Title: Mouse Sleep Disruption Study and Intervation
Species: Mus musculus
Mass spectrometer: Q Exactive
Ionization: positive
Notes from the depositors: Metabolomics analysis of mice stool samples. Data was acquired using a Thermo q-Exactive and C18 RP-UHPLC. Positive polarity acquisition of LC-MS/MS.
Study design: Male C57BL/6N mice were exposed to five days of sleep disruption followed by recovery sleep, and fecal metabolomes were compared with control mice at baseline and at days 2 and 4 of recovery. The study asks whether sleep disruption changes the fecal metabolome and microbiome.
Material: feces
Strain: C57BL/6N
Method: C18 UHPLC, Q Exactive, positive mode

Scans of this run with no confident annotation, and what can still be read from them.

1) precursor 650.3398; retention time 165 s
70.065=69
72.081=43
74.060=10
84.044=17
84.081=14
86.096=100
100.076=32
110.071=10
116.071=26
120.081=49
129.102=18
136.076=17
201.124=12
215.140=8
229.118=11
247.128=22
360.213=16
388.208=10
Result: Best ion formula, uncertain: C31H48N5O10+. A better scan would help confirm this. Confidence 0.75.
Peak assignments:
m/z 70.065 C4H8N+
m/z 72.081 C4H10N+
m/z 74.060 C3H8NO+
m/z 84.044 C4H6NO+
m/z 84.081 C5H10N+
m/z 86.096 C5H12N+
m/z 100.076 C5H10NO+
m/z 110.071 C5H8N3+
m/z 116.071 C5H10NO2+
m/z 120.081 C8H10N+
m/z 136.076 C8H10NO+
m/z 201.124 C9H17N2O3+
m/z 215.140 C10H19N2O3+
m/z 229.118 C10H17N2O4+
m/z 247.128 C10H19N2O5+
m/z 360.213 C16H30N3O6+
m/z 388.208 C17H30N3O7+

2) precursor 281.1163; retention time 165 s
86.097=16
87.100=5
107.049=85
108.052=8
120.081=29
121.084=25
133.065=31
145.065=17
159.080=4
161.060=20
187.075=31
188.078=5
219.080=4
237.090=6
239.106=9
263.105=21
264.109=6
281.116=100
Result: Mass differences fit H2O to 263.105, C2H2O to 239.106. By mass alone: 120.081 C8H10N+, 86.097 C5H12N+. Ranked ion formulas (unconfirmed): C13H18ClN4O+ 0.10. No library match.

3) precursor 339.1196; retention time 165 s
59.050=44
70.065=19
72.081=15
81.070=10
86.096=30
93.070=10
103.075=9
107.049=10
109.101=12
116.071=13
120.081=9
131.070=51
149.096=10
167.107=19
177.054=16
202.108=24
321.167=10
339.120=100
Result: By mass alone: 120.081 C8H10N+, 116.071 C5H10NO2+, 109.101 C8H13+, 93.070 C7H9+, 86.096 C5H12N+, 81.070 C6H9+, 72.081 C4H10N+, 70.065 C4H8N+, 59.050 C3H7O+. Ranked ion formulas (unconfirmed): C15H19N2O7+ 0.09. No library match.

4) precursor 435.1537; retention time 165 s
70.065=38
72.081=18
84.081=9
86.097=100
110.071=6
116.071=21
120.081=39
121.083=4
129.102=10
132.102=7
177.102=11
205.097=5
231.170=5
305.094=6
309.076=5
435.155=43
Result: By mass alone: 120.081 C8H10N+, 116.071 C5H10NO2+, 86.097 C5H12N+, 84.081 C5H10N+, 72.081 C4H10N+, 70.065 C4H8N+. Ranked ion formulas (unconfirmed): C24H23N2O6+ 0.31. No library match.

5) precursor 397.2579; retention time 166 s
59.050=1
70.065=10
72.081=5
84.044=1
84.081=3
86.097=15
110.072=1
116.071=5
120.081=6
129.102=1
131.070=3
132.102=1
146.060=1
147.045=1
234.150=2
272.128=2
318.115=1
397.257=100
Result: By mass alone: 120.081 C8H10N+, 116.071 C5H10NO2+, 86.097 C5H12N+, 84.081 C5H10N+, 84.044 C4H6NO+, 72.081 C4H10N+, 70.065 C4H8N+, 59.050 C3H7O+. No confident formula. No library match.

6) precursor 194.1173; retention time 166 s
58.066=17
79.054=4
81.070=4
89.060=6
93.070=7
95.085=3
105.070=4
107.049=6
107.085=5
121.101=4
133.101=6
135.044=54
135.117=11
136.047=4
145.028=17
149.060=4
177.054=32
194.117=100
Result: Best ion formula, uncertain: C11H16NO2+. Confidence 0.79.
Peak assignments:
m/z 58.066 C3H8N+
m/z 79.054 C6H7+
m/z 81.070 C6H9+
m/z 93.070 C7H9+
m/z 95.085 C7H11+
m/z 105.070 C8H9+
m/z 107.049 C7H7O+
m/z 107.085 C8H11+
m/z 121.101 C9H13+
m/z 133.101 C10H13+
m/z 135.044 C8H7O2+
m/z 135.117 C10H15+
m/z 149.060 C9H9O2+
m/z 194.117 C11H16NO2+ (precursor)
Structure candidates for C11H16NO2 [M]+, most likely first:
(4-carboxyphenyl)methyl-trimethylazanium, C[N+](C)(C)Cc1ccc(C(=O)O)cc1, p=16%
something else, p=84%

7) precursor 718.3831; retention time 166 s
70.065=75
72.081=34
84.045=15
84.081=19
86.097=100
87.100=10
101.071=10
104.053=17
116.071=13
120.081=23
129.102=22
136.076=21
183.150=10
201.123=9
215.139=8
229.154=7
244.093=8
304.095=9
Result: By mass alone: 120.081 C8H10N+, 116.071 C5H10NO2+, 101.071 C4H9N2O+, 86.097 C5H12N+, 84.081 C5H10N+, 84.045 C4H6NO+, 72.081 C4H10N+, 70.065 C4H8N+. No confident formula. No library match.

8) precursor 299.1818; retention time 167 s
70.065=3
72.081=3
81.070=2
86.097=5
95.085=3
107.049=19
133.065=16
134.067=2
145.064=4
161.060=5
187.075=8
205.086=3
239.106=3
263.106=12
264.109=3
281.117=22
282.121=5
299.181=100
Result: By mass alone: 95.085 C7H11+, 86.097 C5H12N+, 81.070 C6H9+, 72.081 C4H10N+, 70.065 C4H8N+. No confident formula. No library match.

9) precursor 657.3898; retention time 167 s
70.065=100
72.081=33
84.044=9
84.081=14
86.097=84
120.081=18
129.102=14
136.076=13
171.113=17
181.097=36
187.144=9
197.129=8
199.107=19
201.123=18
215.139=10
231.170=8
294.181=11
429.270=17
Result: By mass alone: 120.081 C8H10N+, 86.097 C5H12N+, 84.081 C5H10N+, 84.044 C4H6NO+, 72.081 C4H10N+, 70.065 C4H8N+. No confident formula. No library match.

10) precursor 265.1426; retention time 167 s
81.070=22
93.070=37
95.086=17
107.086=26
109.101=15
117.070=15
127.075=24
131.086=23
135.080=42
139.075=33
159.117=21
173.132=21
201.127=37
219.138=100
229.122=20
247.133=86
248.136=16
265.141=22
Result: Mass differences fit H2O to 247.133, 2 H2O to 229.122, CH2O2 to 219.138, CH2O2 + H2O to 201.127. By mass alone: 173.132 C13H17+, 159.117 C12H15+, 131.086 C10H11+, 117.070 C9H9+, 109.101 C8H13+, 107.086 C8H11+, 95.086 C7H11+, 93.070 C7H9+, 81.070 C6H9+. No confident formula. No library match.

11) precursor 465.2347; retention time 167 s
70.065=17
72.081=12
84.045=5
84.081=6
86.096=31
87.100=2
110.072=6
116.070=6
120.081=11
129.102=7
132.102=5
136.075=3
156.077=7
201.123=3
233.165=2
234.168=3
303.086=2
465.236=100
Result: By mass alone: 120.081 C8H10N+, 116.070 C5H10NO2+, 86.096 C5H12N+, 84.081 C5H10N+, 84.045 C4H6NO+, 72.081 C4H10N+, 70.065 C4H8N+. No confident formula. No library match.

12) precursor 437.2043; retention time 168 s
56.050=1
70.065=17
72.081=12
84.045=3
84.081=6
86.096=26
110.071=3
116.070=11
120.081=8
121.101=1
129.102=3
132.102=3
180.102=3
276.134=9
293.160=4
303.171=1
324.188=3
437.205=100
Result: Ion C23H30N2NaO5+, likely [M+Na]+ of C23H30N2O5; structure open. Another ion of the same compound would help confirm this. Confidence 0.81.
Peak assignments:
m/z 56.050 C3H6N+
m/z 70.065 C4H8N+
m/z 72.081 C4H10N+
m/z 84.045 C4H6NO+
m/z 84.081 C5H10N+
m/z 86.096 C5H12N+
m/z 116.070 C5H10NO2+
m/z 120.081 C8H10N+
m/z 121.101 C9H13+
m/z 132.102 C6H14NO2+
m/z 180.102 C10H14NO2+
m/z 437.205 C23H30N2NaO5+ (precursor)

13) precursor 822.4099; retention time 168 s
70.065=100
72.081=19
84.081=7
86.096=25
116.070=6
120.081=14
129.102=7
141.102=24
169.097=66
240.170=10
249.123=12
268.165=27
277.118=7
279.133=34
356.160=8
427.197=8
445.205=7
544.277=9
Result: By mass alone: 120.081 C8H10N+, 116.070 C5H10NO2+, 86.096 C5H12N+, 84.081 C5H10N+, 72.081 C4H10N+, 70.065 C4H8N+. No confident formula. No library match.

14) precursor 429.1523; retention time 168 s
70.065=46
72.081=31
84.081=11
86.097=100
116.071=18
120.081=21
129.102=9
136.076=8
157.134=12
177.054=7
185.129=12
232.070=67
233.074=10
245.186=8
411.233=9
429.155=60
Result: By mass alone: 120.081 C8H10N+, 116.071 C5H10NO2+, 86.097 C5H12N+, 84.081 C5H10N+, 72.081 C4H10N+, 70.065 C4H8N+. No confident formula. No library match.

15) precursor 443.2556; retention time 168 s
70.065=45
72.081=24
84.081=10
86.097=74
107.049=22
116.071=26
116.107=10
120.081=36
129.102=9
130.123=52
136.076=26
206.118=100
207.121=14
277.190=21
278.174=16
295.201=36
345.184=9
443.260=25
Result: By mass alone: 120.081 C8H10N+, 116.071 C5H10NO2+, 86.097 C5H12N+, 84.081 C5H10N+, 72.081 C4H10N+, 70.065 C4H8N+. Ranked ion formulas (unconfirmed): C22H39N2O5S+ 0.17. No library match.

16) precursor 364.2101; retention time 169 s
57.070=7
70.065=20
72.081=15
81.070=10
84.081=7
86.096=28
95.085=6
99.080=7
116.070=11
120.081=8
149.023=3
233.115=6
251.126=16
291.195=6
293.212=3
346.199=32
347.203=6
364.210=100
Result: Best ion formula, uncertain: C20H30NO5+. A better scan would help confirm this. Confidence 0.75.
Peak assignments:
m/z 57.070 C4H9+
m/z 70.065 C4H8N+
m/z 72.081 C4H10N+
m/z 81.070 C6H9+
m/z 84.081 C5H10N+
m/z 86.096 C5H12N+
m/z 95.085 C7H11+
m/z 99.080 C6H11O+
m/z 116.070 C5H10NO2+
m/z 120.081 C8H10N+
m/z 149.023 C8H5O3+
m/z 291.195 C18H27O3+
m/z 293.212 C18H29O3+
m/z 346.199 C20H28NO4+
m/z 364.210 C20H30NO5+ (precursor)

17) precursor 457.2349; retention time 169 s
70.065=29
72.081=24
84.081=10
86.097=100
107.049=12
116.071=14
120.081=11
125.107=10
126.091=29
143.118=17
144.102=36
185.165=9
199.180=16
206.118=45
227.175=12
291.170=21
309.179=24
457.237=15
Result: By mass alone: 125.107 C7H13N2+, 120.081 C8H10N+, 116.071 C5H10NO2+, 86.097 C5H12N+, 84.081 C5H10N+, 72.081 C4H10N+, 70.065 C4H8N+. No confident formula. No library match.

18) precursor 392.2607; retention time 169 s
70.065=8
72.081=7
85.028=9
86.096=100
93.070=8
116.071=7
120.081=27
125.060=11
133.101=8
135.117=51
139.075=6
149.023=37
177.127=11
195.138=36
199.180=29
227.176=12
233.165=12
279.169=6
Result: By mass alone: 135.117 C10H15+, 133.101 C10H13+, 120.081 C8H10N+, 116.071 C5H10NO2+, 93.070 C7H9+, 86.096 C5H12N+, 85.028 C4H5O2+, 72.081 C4H10N+, 70.065 C4H8N+. No confident formula. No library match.

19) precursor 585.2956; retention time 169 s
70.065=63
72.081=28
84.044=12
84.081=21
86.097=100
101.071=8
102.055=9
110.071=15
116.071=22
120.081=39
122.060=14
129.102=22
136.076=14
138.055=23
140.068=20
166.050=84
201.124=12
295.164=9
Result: By mass alone: 120.081 C8H10N+, 116.071 C5H10NO2+, 102.055 C4H8NO2+, 101.071 C4H9N2O+, 86.097 C5H12N+, 84.081 C5H10N+, 84.044 C4H6NO+, 72.081 C4H10N+, 70.065 C4H8N+. No confident formula. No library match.

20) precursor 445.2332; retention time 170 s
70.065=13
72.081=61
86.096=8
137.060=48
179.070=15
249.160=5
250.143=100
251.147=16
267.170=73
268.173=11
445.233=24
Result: Tentatively JBIR-94, COc1cc(CCC(=O)NCCCCNC(=O)CCc2ccc(O)c(OC)c2)ccc1O (C24H32N2O6, [M+H]+). Likely class: Phenols. Confidence 0.69.
Peak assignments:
m/z 70.065 C4H8N+
m/z 72.081 C4H10N+
m/z 86.096 C5H12N+
m/z 137.060 C8H9O2+
m/z 179.070 C10H11O3+
m/z 249.160 C14H21N2O2+
m/z 250.143 C14H20NO3+
m/z 267.170 C14H23N2O3+
m/z 445.233 C24H33N2O6+ (precursor)
Structure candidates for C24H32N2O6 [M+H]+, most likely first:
JBIR-94, COc1cc(CCC(=O)NCCCCNC(=O)CCc2ccc(O)c(OC)c2)ccc1O, p=69%
something else, p=31%

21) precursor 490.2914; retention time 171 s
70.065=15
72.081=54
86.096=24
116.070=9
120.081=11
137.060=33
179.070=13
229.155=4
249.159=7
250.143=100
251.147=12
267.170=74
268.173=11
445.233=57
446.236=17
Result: Best ion formula, uncertain: C26H40N3O6+. Confidence 0.55.
Peak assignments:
m/z 70.065 C4H8N+
m/z 72.081 C4H10N+
m/z 86.096 C5H12N+
m/z 116.070 C5H10NO2+
m/z 120.081 C8H10N+
m/z 137.060 C8H9O2+
m/z 179.070 C10H11O3+
m/z 229.155 C11H21N2O3+
m/z 249.159 C14H21N2O2+
m/z 250.143 C14H20NO3+
m/z 267.170 C14H23N2O3+
m/z 445.233 C24H33N2O6+

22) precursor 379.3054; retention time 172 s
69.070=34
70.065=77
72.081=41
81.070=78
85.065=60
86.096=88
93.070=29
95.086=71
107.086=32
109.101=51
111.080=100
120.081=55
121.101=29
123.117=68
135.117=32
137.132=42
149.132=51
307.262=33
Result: By mass alone: 149.132 C11H17+, 137.132 C10H17+, 135.117 C10H15+, 123.117 C9H15+, 121.101 C9H13+, 120.081 C8H10N+, 109.101 C8H13+, 107.086 C8H11+, 95.086 C7H11+, 93.070 C7H9+, 86.096 C5H12N+, 81.070 C6H9+, 72.081 C4H10N+, 70.065 C4H8N+, 69.070 C5H9+. Ranked ion formulas (unconfirmed): C21H39N4O2+ 0.18. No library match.

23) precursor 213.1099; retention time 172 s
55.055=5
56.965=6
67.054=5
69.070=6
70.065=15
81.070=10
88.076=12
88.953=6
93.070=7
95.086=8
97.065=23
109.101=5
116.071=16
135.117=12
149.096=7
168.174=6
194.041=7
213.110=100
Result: By mass alone: 88.076 C4H10NO+, 70.065 C4H8N+, 69.070 C5H9+, 55.055 C4H7+. No confident formula. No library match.

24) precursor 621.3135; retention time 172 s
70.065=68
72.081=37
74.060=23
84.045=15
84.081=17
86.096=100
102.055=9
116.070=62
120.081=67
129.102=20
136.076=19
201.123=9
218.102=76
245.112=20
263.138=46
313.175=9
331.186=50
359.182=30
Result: By mass alone: 120.081 C8H10N+, 116.070 C5H10NO2+, 102.055 C4H8NO2+, 86.096 C5H12N+, 84.081 C5H10N+, 84.045 C4H6NO+, 74.060 C3H8NO+, 72.081 C4H10N+, 70.065 C4H8N+. No confident formula. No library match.

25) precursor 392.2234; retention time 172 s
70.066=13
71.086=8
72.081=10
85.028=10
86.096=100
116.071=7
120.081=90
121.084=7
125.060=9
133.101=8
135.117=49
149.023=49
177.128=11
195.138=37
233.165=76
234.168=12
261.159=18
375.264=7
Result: Best ion formula, uncertain: C16H35NNaO8+. Another ion of the same compound would help confirm this. Confidence 0.65.
Peak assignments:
m/z 70.066 C4H8N+
m/z 71.086 C5H11+
m/z 72.081 C4H10N+
m/z 85.028 C4H5O2+
m/z 86.096 C5H12N+
m/z 116.071 C5H10NO2+
m/z 120.081 C8H10N+
m/z 125.060 C7H9O2+
m/z 133.101 C10H13+
m/z 135.117 C10H15+
m/z 149.023 C8H5O3+
m/z 177.128 C12H17O+
m/z 195.138 C12H19O2+
